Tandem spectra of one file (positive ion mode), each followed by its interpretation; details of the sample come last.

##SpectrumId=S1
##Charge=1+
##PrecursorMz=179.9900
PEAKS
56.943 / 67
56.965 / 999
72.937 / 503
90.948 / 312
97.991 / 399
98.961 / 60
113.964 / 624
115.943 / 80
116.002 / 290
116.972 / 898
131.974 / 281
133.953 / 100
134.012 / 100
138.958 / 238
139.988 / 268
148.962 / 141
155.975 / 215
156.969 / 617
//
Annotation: Reads as inorganic or metal-containing ion. Elutes at 721 s.

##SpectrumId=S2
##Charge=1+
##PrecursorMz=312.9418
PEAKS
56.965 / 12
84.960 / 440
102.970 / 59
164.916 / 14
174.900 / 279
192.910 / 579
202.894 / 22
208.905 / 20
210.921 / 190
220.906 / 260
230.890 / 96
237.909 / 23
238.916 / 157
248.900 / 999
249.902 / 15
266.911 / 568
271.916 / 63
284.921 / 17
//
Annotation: Reads as inorganic or metal-containing ion. Elutes at 722 s.

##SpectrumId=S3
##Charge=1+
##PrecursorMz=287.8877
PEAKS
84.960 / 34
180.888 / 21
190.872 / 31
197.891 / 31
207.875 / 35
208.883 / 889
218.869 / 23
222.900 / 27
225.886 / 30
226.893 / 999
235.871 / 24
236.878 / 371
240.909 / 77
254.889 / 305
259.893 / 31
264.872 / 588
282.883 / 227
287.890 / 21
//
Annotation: Reads as inorganic or metal-containing ion. Elutes at 722 s.

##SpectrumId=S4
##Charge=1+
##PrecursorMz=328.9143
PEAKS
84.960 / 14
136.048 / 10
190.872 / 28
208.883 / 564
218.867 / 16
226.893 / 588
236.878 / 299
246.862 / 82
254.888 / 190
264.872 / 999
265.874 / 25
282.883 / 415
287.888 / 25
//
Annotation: Reads as inorganic or metal-containing ion. Elutes at 722 s.

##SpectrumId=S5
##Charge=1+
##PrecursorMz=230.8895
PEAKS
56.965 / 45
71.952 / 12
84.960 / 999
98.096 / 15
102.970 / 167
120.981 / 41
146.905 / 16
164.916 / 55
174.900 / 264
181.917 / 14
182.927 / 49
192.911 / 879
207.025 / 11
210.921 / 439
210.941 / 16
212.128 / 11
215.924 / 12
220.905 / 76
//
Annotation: Reads as inorganic or metal-containing ion. Elutes at 723 s.

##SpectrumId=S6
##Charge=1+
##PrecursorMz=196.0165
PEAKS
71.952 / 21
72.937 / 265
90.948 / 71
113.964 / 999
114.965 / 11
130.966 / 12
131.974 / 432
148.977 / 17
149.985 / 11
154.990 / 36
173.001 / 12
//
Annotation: Reads as inorganic or metal-containing ion. Elutes at 723 s.

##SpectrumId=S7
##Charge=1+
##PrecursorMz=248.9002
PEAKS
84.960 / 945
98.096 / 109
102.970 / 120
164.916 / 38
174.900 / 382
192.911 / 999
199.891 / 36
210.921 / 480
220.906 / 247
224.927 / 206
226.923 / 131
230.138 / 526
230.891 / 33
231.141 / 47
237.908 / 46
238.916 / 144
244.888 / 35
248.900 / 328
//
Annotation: Reads as inorganic or metal-containing ion. Elutes at 724 s.

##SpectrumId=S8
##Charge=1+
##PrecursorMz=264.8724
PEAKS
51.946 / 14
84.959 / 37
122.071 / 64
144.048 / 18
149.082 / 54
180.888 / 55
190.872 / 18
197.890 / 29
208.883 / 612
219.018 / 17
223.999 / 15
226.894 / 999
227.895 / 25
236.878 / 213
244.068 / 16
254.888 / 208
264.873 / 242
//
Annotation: Reads as inorganic or metal-containing ion. Elutes at 724 s.

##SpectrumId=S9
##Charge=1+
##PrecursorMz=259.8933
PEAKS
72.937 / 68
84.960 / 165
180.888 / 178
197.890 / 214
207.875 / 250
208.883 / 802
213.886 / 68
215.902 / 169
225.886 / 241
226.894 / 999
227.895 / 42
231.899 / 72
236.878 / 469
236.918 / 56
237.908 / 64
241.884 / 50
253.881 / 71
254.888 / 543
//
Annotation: Reads as inorganic or metal-containing ion. Elutes at 725 s.

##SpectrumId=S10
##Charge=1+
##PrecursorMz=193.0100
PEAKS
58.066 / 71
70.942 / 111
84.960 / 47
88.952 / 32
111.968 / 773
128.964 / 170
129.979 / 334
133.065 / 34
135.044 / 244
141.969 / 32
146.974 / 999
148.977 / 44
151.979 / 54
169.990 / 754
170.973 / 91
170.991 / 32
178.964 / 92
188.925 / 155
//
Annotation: Reads as inorganic or metal-containing ion. Elutes at 727 s.

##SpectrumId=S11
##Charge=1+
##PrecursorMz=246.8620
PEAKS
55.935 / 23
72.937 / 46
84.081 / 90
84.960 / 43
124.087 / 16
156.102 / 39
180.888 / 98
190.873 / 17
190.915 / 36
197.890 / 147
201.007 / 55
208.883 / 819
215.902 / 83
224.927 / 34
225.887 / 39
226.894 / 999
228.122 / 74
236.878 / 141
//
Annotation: Reads as inorganic or metal-containing ion. Elutes at 727 s.

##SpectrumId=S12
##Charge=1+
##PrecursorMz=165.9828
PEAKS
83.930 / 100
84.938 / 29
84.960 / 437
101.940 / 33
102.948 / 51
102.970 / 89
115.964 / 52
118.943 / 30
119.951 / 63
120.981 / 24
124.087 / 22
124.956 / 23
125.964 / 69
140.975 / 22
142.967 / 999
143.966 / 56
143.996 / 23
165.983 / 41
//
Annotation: Reads as inorganic or metal-containing ion. Elutes at 727 s.

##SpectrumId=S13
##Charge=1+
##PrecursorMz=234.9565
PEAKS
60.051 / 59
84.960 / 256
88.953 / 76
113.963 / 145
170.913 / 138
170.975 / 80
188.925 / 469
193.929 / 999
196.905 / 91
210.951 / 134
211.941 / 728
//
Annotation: Reads as inorganic or metal-containing ion. Elutes at 728 s.

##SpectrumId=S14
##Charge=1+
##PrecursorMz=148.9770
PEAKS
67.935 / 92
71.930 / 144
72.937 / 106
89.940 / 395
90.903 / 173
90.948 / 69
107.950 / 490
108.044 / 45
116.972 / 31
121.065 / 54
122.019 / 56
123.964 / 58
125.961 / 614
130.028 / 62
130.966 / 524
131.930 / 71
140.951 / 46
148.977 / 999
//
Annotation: Reads as inorganic or metal-containing ion. Elutes at 728 s.

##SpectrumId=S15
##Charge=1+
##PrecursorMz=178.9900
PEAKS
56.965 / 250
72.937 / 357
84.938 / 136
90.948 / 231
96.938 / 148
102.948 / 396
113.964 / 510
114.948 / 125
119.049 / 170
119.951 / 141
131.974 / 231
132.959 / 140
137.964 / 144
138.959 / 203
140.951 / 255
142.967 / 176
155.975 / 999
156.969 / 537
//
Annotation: Reads as inorganic or metal-containing ion. Elutes at 729 s.

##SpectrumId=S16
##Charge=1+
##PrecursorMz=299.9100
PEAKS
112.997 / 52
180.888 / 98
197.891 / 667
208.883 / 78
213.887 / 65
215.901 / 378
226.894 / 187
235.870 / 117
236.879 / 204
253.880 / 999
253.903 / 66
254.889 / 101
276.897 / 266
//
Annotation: Reads as inorganic or metal-containing ion. Elutes at 730 s.

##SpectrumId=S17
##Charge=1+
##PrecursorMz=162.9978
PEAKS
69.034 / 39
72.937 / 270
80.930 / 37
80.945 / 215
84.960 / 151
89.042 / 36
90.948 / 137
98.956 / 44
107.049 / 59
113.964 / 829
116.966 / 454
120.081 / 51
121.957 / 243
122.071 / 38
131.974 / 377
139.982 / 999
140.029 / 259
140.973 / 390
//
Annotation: Reads as inorganic or metal-containing ion. Elutes at 730 s.

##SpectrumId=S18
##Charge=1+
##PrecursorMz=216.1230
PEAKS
57.910 / 30
70.065 / 46 "C4H8N+ (C6H10O4 lost)"
84.081 / 51 "C5H10N+ (C5H8O4 lost)"
84.960 / 33
102.016 / 35
113.964 / 30
126.091 / 249 "C7H12NO+ (C3H6O3 lost)"
133.927 / 67
147.993 / 31
151.937 / 261
174.969 / 41
192.910 / 67
198.112 / 474 "C10H16NO3+ (H2O lost)"
210.921 / 39
214.173 / 38
216.123 / 999 "C10H18NO4+ precursor"
//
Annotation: Best ion formula, uncertain: C10H18NO4+. Elutes at 731 s.

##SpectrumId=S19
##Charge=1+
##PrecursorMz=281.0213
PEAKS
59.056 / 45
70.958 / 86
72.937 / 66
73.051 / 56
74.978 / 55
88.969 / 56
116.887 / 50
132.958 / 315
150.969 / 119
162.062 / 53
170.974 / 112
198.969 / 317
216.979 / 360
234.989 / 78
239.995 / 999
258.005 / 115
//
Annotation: Reads as inorganic or metal-containing ion. Elutes at 731 s.

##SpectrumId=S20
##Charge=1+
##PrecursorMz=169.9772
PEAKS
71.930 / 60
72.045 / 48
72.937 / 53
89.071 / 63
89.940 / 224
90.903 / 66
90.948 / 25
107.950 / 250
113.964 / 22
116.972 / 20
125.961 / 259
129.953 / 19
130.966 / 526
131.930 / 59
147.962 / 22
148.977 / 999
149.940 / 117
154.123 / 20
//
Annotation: Reads as inorganic or metal-containing ion. Elutes at 732 s.

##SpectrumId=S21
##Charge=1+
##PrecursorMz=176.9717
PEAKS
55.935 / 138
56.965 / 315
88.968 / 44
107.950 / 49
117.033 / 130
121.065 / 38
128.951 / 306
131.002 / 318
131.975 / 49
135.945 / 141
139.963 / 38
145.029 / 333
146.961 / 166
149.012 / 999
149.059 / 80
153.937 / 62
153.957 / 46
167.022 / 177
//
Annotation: Probably not a sample metabolite as such: iron adduct ion, FeC4H6N2ONa+. Elutes at 735 s.

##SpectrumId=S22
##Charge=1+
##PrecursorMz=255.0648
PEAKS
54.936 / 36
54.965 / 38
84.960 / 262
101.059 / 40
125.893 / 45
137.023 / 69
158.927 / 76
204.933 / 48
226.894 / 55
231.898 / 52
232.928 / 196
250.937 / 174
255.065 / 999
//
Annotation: Reads as inorganic or metal-containing ion. This scan alone may not settle the call. Elutes at 735 s.

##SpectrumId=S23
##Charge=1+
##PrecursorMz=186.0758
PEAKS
55.935 / 68
84.081 / 137 "C5H10N+ (C3H2O4 lost)"
84.960 / 652
85.028 / 893 "C4H5O2+ (C4H7NO2 lost)"
88.022 / 142
114.055 / 999 "C5H8NO2+ (C3H4O2 lost)"
120.095 / 78
126.055 / 140 "C6H8NO2+ (C2H4O2 lost)"
126.091 / 75
127.039 / 82 "C6H7O3+ (C2H5NO lost)"
128.070 / 115 "C6H10NO2+ (C2H2O2 lost)"
162.908 / 86
180.950 / 81
181.950 / 100
184.075 / 104
186.076 / 533 "C8H12NO4+ precursor"
//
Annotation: Best ion formula, uncertain: C8H12NO4+. Elutes at 736 s.

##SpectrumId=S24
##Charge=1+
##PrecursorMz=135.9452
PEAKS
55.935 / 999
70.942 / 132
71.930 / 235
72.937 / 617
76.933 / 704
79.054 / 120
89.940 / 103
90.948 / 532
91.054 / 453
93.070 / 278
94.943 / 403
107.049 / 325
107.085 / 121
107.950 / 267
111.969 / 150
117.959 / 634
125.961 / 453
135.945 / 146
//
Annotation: Reads as inorganic or metal-containing ion. Elutes at 736 s.

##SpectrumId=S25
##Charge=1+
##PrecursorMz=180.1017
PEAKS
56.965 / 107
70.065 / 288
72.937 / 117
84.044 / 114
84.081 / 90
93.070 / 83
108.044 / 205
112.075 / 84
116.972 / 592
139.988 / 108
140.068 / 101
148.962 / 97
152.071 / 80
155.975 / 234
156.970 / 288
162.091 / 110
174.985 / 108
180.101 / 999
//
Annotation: Best ion formula, uncertain: C10H14NO2+. This scan alone may not settle the call. Elutes at 738 s.

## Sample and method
Source given for the study: C57BL/6N
Instrument: Q Exactive
Method: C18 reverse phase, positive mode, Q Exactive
Latitude and longitude as deposited: 42.06 N, 87.67 W
Time: necropsy
Extract: methanol-water (1:1)
Material: control food
Project: ONR Primary - Stool
